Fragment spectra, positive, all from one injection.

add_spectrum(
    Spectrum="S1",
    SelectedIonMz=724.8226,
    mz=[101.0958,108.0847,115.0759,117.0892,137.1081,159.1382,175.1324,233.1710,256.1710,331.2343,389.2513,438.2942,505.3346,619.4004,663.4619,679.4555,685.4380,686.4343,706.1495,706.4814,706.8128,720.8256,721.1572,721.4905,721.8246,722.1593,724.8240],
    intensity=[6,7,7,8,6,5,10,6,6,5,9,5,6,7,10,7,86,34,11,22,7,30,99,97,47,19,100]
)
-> Low-mass fragments fit 159.1382 C9H19O2+, 115.0759 C6H11O2+, 101.0958 C6H13O+. Elutes at 608 s.

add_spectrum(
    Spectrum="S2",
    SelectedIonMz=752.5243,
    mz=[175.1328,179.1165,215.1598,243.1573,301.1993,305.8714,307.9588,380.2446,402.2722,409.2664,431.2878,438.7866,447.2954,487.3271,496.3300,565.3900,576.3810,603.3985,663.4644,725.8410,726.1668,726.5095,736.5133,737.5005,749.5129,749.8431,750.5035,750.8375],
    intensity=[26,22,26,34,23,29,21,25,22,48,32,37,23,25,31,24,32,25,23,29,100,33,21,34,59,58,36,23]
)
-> Ion formula probably C42H75NO8P+. This scan alone may not settle the call. Elutes at 623 s.

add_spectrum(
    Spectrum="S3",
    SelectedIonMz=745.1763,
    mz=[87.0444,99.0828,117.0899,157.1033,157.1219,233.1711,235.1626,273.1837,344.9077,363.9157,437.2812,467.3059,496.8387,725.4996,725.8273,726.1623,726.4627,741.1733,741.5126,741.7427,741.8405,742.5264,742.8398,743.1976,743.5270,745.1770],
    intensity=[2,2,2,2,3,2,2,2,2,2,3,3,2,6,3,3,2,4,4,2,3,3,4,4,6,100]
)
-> Low-mass fragments fit 157.1219 C9H17O2+, 87.0444 C4H7O2+. Elutes at 624 s.
